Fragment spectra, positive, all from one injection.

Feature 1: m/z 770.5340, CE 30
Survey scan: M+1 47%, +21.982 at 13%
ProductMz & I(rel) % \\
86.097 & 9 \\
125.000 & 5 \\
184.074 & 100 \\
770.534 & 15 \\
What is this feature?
Likely the lipid PC 34:4;O (C42H76NO9P, [M+H]+). RT = 3.5 min.
Peaks: 86.097 = C5H12N+ | 125.000 = C2H6O4P+ | 184.074 = C5H15NO4P+ | 770.534 = C42H77NO9P+ precursor

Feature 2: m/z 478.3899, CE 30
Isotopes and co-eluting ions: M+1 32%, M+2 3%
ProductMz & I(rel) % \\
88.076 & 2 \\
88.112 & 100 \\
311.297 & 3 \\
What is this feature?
Ion formula probably C29H52NO4+. RT = 3.5 min.
Peaks: 88.112 = C5H14N+

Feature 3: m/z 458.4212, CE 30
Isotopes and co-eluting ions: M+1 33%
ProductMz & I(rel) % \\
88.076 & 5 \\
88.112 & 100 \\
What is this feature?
Ion formula probably C27H56NO4+. RT = 3.5 min.
Peaks: 88.076 = C4H10NO+ | 88.112 = C5H14N+

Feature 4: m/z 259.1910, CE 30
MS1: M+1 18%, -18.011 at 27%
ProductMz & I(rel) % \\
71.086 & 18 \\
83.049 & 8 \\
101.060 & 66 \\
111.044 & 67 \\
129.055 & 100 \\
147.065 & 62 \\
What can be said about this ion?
Likely Mono(2-ethylhexyl) adipate, CCCCC(CC)COC(=O)CCCCC(=O)O or a close isomer (C14H26O4, [M+H]+). RT = 3.5 min.
Chance of each structure for C14H26O4 [M+H]+: Mono(2-ethylhexyl) adipate, CCCCC(CC)COC(=O)CCCCC(=O)O 40% | Diisobutyl adipate, CC(C)COC(=O)CCCCC(=O)OCC(C)C 4% | none of these 56%
Peaks: 71.086 = C5H11+ | 83.049 = C5H7O+ | 101.060 = C5H9O2+ | 111.044 = C6H7O2+ | 129.055 = C6H9O3+ | 147.065 = C6H11O4+

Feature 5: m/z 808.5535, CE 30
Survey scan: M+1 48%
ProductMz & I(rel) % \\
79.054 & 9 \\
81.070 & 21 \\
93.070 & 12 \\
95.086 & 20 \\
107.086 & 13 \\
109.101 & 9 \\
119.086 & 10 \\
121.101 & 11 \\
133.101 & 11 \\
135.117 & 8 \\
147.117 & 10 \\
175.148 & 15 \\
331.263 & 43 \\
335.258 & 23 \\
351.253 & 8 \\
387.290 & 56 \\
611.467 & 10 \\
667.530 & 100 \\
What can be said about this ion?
Ion formula probably C45H79NO9P+. RT = 3.5 min.
Peaks: 79.054 = C6H7+ | 81.070 = C6H9+ | 93.070 = C7H9+ | 95.086 = C7H11+ | 107.086 = C8H11+ | 109.101 = C8H13+ | 119.086 = C9H11+ | 133.101 = C10H13+ | 135.117 = C10H15+ | 147.117 = C11H15+ | 175.148 = C13H19+ | 331.263 = C22H35O2+ | 335.258 = C21H35O3+ | 351.253 = C21H35O4+ | 387.290 = C25H39O3+ | 667.530 = C43H71O5+

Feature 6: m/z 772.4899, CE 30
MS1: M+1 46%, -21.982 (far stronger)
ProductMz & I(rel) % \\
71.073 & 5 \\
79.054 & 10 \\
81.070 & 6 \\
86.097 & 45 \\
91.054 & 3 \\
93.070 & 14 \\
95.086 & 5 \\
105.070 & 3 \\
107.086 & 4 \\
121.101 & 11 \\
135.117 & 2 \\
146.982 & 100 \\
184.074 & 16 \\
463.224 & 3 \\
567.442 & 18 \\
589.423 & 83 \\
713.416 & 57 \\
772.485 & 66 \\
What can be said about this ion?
Precursor loses C3H9N to 713.416. Small ions: 95.086 C7H11+, 93.070 C7H9+, 86.097 C5H12N+, 81.070 C6H9+, 79.054 C6H7+. RT = 3.5 min

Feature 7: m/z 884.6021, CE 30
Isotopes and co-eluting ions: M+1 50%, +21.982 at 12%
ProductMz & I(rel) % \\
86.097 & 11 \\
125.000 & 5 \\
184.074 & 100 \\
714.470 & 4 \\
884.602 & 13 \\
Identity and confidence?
Tentatively CCCCCC=CCC=CCCCCCCCCCC(=O)OC(COC(=O)CCCCCCC1C(O)CC(=O)C1C=CC(O)CCCCC)COP(=O)([O-])OCC[N+](C)(C)C or a related isomer (C48H86NO11P, [M+H]+). Class: Glycerophospholipids. RT = 3.6 min.
Peaks: 86.097 = C5H12N+ | 125.000 = C2H6O4P+ | 184.074 = C5H15NO4P+ | 884.602 = C48H87NO11P+ precursor

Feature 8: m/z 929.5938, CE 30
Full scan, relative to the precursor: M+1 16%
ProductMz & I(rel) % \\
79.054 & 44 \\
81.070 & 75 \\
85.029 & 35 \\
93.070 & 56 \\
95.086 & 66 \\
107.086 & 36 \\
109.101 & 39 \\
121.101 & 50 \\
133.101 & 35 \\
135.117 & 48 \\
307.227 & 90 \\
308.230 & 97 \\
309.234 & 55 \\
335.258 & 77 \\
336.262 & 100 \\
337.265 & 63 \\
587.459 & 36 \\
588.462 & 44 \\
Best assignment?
Small ions: 135.117 C10H15+, 133.101 C10H13+, 109.101 C8H13+, 107.086 C8H11+, 95.086 C7H11+, 93.070 C7H9+, 85.029 C4H5O2+, 81.070 C6H9+, 79.054 C6H7+. RT = 3.6 min

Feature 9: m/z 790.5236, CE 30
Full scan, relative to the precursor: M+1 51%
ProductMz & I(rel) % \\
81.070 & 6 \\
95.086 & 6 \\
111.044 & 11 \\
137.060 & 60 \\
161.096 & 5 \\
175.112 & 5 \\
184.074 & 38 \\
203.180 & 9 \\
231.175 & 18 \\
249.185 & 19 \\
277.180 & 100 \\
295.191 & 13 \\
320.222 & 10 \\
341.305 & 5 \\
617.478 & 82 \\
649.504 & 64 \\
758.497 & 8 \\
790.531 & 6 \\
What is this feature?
Ion formula probably C41H77NO11P+. RT = 3.6 min.
Peaks: 81.070 = C6H9+ | 95.086 = C7H11+ | 111.044 = C6H7O2+ | 137.060 = C8H9O2+ | 161.096 = C11H13O+ | 175.112 = C12H15O+ | 184.074 = C5H15NO4P+ | 203.180 = C15H23+ | 231.175 = C16H23O+ | 249.185 = C16H25O2+ | 277.180 = C17H25O3+ | 295.191 = C17H27O4+ | 320.222 = C19H30NO3+ | 341.305 = C21H41O3+ | 617.478 = C38H65O6+ | 649.504 = C39H69O7+ | 758.497 = C40H73NO10P+ loss of CH4O | 790.531 = C41H77NO11P+ precursor

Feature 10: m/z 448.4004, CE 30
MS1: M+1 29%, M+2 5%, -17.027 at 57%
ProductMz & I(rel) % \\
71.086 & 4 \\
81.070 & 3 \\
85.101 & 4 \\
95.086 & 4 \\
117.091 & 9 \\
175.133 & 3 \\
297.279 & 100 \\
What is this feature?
Likely formula C25H50O5 ([M+NH4]+, ion C25H54NO5+). Some main peaks are unassigned, so the spectrum may be mixed. RT = 3.6 min

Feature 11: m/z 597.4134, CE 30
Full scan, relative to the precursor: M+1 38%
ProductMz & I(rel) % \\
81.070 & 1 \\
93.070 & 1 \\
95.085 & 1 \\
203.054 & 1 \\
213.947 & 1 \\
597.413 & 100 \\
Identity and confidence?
Ion formula probably C35H58NaO6+. This scan alone may not settle the call. RT = 3.6 min.
Chance of each structure for C35H58O6 [M+Na]+: Clerosterol glucoside, C=C(C)C(CC)CCC(C)C1CCC2C3CC=C4CC(OC5OC(CO)C(O)C(O)C5O)CCC4(C)C3CCC12C 10% | none of these 90%
Peaks: 81.070 = C6H9+ | 93.070 = C7H9+ | 95.085 = C7H11+ | 203.054 = C6H12NaO6+ | 597.413 = C35H58NaO6+ precursor

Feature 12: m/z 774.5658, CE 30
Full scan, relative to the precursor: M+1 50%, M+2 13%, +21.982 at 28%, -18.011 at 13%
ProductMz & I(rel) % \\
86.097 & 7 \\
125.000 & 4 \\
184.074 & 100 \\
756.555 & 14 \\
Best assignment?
Likely the lipid PC 34:2;O (C42H80NO9P, [M+H]+). RT = 3.6 min.
Peaks: 86.097 = C5H12N+ | 184.074 = C5H15NO4P+ | 756.555 = C42H79NO8P+ loss of H2O

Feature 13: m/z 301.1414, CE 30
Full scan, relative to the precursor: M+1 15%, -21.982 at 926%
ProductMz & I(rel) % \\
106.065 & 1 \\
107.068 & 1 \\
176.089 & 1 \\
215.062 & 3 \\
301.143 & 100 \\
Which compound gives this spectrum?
Composition C16H22NaO4+; not identified further. This ion alone may not settle the call. RT = 3.6 min

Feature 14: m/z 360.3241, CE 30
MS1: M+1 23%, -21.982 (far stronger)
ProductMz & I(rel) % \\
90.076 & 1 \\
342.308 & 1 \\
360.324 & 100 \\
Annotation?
Composition C22H43NNaO+; not identified further. This ion alone may not settle the call. RT = 3.7 min

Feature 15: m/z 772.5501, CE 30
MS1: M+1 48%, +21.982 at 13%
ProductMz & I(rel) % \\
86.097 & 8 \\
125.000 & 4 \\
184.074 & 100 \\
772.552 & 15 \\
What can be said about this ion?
Likely the lipid PC 34:3;O (C42H78NO9P, [M+H]+). RT = 3.7 min.
Peaks: 86.097 = C5H12N+ | 184.074 = C5H15NO4P+ | 772.552 = C42H79NO9P+ precursor

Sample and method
Organism or sample type: Arabidopsis thaliana
Instrument: Thermo Q Exactive HF hybrid Orbitrap
Material: plant tissue
Method: lipidomics, CSH C18, positive mode
Study: Arabidopsis Nit1 knockout metabolomics
